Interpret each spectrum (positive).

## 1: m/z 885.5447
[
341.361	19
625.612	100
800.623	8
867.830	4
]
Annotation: The ion is C47H82O13P+. A better scan would help confirm this. Observed at 2862 s.

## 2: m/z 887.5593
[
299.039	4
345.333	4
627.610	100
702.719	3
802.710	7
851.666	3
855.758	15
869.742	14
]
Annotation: The ion is C47H84O13P+. A better scan would help confirm this. Observed at 2867 s.

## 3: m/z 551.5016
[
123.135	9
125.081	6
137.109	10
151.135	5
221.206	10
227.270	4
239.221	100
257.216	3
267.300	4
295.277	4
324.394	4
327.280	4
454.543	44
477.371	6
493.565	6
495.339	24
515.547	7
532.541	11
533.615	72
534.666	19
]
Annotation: The ion is C35H67O4+. A better scan would help confirm this. Observed at 2883 s.

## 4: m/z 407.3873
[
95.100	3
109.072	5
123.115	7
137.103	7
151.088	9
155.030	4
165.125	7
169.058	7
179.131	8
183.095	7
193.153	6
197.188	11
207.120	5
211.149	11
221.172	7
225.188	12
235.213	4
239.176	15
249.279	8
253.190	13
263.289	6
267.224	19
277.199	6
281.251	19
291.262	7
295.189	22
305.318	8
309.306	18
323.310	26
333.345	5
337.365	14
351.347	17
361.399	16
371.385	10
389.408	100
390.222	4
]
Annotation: The ion is C27H51O2+. A better scan would help confirm this. Much of the strong signal is not assigned to this ion. Observed at 2895 s.

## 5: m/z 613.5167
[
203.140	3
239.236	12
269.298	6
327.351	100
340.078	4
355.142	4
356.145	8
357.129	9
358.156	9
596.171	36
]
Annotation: Best ion formula, uncertain: C40H69O4+. Much of the strong signal is not assigned to this ion. Observed at 2899 s.

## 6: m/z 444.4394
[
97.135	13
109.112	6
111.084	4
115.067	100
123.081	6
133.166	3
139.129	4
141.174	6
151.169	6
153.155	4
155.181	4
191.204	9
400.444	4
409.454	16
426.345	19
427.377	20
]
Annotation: Best ion formula, uncertain: C27H58NO3+. A better scan would help confirm this. Much of the strong signal is not assigned to this ion. Observed at 2903 s.

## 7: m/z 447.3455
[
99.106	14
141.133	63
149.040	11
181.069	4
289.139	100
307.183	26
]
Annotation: Best ion formula, uncertain: C28H47O4+. Much of the strong signal is not assigned to this ion. Observed at 2904 s.

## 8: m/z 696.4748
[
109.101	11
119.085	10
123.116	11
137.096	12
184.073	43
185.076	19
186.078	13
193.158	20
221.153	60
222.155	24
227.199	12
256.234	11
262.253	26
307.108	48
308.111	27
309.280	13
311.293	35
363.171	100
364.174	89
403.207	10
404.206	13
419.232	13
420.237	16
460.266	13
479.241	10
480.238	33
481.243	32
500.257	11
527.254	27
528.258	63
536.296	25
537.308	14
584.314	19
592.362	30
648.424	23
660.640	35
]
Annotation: Low-mass fragments fit 137.096 C9H13O+, 123.116 C9H15+, 119.085 C9H11+, 109.101 C8H13+. Observed at 2906 s.

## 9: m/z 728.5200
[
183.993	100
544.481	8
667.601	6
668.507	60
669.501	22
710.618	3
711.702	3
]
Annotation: Best ion formula, uncertain: C40H75NO8P+. A better scan would help confirm this. Observed at 2918 s.

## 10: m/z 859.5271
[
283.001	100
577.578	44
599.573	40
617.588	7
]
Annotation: Best ion formula, uncertain: C43H81NaO13P+. A better scan would help confirm this. Observed at 2922 s.

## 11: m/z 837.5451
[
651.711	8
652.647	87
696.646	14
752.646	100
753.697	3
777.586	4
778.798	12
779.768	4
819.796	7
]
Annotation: Best ion formula, uncertain: C43H82O13P+. This ion alone may not settle the call. Much of the strong signal is not assigned to this ion. Observed at 2928 s.

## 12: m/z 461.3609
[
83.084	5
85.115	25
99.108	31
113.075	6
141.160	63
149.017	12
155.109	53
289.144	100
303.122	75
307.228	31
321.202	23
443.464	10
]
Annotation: The ion is C29H49O4+. A better scan would help confirm this. Much of the strong signal is not assigned to this ion. Observed at 2930 s.

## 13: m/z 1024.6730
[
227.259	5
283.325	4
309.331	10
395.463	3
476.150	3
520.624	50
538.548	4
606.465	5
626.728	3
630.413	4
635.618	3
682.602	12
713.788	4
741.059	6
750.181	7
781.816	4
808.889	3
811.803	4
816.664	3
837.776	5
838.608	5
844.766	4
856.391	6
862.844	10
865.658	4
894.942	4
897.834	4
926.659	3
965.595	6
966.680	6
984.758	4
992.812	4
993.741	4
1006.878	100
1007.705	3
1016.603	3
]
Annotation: Best ion formula, uncertain: C52H98NO18+. This ion alone may not settle the call. Much of the strong signal is not assigned to this ion. Observed at 2931 s.

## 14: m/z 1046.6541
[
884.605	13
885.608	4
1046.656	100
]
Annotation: Tentatively iGb3Cer d18:1/16:0, CCCCCCCCCCCCCC=CC(O)C(COC1OC(CO)C(OC2OC(CO)C(O)C(OC3OC(CO)C(O)C(O)C3O)C2O)C(O)C1O)NC(=O)CCCCCCCCCCCCCCC or a related isomer (C52H97NO18, [M+Na]+). Confidence 0.51. Observed at 2938 s.
Peak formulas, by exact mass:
m/z 884.605 C46H87NNaO13+
m/z 1046.656 C52H97NNaO18+ precursor
Candidates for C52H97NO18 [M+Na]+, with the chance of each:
CCCCCCCCCCCCCC=CC(O)C(COC1OC(CO)C(OC2OC(CO)C(OC3OC(CO)C(O)C(O)C3O)C(O)C2O)C(O)C1O)NC(=O)CCCCCCCCCCCCCCC: 0.11
iGb3Cer d18:1/16:0, CCCCCCCCCCCCCC=CC(O)C(COC1OC(CO)C(OC2OC(CO)C(O)C(OC3OC(CO)C(O)C(O)C3O)C2O)C(O)C1O)NC(=O)CCCCCCCCCCCCCCC: 0.07
something else: 0.82

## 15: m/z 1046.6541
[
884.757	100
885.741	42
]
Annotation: Best ion formula, uncertain: C52H97NNaO18+. A better scan would help confirm this. Observed at 2939 s.

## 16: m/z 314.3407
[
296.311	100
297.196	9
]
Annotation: Best ion formula, uncertain: C20H44NO+. Observed at 2940 s.

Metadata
Organism or sample type: Homo sapiens
Mass spectrometer: LTQ Orbitrap Velos
Material: primary lung fibroblasts
Treatment: mock infection (control)
Method: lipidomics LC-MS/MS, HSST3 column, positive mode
Time: 24 h
Dataset: Primary human fibroblasts Lipidome response to an icMERS coronavirus (GNPS)
Accession: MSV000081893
